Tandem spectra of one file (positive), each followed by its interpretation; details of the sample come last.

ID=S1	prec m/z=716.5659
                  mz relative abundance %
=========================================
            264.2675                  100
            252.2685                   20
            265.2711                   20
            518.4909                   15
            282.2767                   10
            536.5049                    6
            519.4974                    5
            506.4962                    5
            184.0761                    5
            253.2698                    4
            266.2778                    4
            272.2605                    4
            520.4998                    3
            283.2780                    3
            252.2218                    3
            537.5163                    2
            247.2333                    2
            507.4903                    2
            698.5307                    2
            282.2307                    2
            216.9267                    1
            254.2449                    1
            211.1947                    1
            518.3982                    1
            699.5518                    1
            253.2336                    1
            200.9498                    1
Probably HexCer 34:1;O3, C40H77NO9, as [M+H]+. tR 512 s.
Annotated peaks: 184.0761 C12H10NO+ | 252.2685 C17H34N+ | 264.2675 C18H34N+ | 282.2767 C18H36NO+ | 518.4909 C34H64NO2+ | 536.5049 C34H66NO3+

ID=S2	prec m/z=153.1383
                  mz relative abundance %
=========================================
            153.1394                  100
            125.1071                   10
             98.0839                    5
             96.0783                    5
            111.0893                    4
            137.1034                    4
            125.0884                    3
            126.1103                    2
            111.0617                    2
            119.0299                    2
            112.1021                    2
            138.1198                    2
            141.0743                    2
Losses from the precursor: C2H4 to 125.1071. By mass alone: 125.1071 C7H13N2+. tR 515 s.

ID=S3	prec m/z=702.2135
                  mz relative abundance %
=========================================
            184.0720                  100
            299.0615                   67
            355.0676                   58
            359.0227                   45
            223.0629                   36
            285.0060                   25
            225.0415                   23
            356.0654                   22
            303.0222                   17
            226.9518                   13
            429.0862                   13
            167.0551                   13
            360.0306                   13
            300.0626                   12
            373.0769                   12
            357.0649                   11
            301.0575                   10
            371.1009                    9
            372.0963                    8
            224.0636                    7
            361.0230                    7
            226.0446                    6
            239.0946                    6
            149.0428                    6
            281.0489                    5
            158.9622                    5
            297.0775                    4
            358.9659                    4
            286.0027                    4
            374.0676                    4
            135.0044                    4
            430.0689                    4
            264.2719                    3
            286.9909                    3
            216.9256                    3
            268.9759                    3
Reads as siloxane background ion. tR 519 s.

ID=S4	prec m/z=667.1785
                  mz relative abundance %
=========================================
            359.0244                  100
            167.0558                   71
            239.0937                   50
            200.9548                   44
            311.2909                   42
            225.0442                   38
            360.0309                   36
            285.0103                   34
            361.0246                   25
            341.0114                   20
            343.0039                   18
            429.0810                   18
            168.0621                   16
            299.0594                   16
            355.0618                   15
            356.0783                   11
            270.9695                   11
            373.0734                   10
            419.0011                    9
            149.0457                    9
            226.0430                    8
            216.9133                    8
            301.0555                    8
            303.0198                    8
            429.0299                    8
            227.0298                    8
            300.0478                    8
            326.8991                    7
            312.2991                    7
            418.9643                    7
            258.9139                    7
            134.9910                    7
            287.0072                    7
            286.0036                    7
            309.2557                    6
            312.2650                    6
Reads as siloxane background ion. tR 519 s.

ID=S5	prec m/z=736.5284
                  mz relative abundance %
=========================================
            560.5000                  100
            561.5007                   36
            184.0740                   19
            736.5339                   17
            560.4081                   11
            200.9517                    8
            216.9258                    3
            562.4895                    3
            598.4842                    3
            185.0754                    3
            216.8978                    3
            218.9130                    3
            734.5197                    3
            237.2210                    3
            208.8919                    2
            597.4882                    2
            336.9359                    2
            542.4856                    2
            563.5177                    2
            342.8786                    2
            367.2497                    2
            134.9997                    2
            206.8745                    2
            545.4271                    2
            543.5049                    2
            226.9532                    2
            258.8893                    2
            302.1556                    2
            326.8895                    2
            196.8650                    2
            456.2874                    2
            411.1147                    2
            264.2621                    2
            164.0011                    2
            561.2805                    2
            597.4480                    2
Ion formula probably C40H75NNaO9+. Another ion of the same compound would help confirm this. tR 522 s.
Annotated peaks: 184.0740 C12H10NO+ | 736.5339 precursor

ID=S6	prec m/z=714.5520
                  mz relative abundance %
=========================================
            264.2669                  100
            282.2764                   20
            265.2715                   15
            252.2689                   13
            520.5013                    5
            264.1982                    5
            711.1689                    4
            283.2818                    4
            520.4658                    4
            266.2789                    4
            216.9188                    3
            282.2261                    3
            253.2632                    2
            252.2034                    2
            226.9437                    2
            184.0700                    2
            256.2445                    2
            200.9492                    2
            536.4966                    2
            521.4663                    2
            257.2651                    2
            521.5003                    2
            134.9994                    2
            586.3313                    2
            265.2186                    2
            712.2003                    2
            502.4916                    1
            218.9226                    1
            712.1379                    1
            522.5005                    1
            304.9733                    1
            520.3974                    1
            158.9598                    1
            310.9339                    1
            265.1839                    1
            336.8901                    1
Tentatively CCCCCCCCCCCCCC=CC(O)C(COC1OC(C(=O)O)C(O)C(O)C1O)NC(=O)CCCCCCCCCCCCCCC or a related isomer (C40H75NO9, [M+H]+). Class: Sphingolipids. tR 523 s.
Possible structures for C40H75NO9 [M+H]+ (probability): CCCCCCCCCCCCCC=CC(O)C(COC1OC(C(=O)O)C(O)C(O)C1O)NC(=O)CCCCCCCCCCCCCCC: 60% | other: 40%
Annotated peaks: 252.2689 C17H34N+ | 264.2669 C18H34N+ | 282.2764 C18H36NO+ | 520.5013 C34H66NO2+

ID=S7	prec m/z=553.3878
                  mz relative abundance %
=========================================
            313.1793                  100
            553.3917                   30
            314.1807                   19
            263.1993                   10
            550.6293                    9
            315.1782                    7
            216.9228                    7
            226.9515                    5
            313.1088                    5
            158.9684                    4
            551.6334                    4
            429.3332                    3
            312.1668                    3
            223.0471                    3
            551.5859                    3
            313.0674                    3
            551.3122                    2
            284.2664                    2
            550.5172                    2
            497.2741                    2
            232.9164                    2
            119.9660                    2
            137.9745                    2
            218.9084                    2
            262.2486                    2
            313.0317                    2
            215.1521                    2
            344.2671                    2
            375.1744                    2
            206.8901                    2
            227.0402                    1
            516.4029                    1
Ion formula probably C30H58NaO5S+. tR 533 s.
Possible structures for C30H58O5S [M+Na]+ (probability): Didodecyl 3,3'-sulphinylbispropionate, CCCCCCCCCCCCOC(=O)CC[S+]([O-])CCC(=O)OCCCCCCCCCCCC: 37% | other: 63%
Annotated peaks: 263.1993 C17H27O2+ | 313.1088 C13H22NaO5S+ | 553.3917 precursor

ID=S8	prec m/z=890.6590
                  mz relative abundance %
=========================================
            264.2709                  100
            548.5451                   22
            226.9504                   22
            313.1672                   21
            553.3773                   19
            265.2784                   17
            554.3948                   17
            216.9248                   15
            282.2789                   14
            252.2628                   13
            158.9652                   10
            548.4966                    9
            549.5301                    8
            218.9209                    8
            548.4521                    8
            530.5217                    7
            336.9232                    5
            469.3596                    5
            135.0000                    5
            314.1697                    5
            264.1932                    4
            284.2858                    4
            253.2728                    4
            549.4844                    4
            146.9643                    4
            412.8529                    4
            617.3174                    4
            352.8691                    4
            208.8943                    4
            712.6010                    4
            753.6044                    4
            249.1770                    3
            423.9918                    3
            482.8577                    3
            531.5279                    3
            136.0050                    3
Ion formula probably C48H92NO13+. tR 534 s.

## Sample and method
Source given for the study: animalia
Mass spectrometer: maXis
Preparation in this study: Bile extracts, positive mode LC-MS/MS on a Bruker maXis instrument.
Method: positive mode LC-MS/MS, maXis
Material: bile
Study: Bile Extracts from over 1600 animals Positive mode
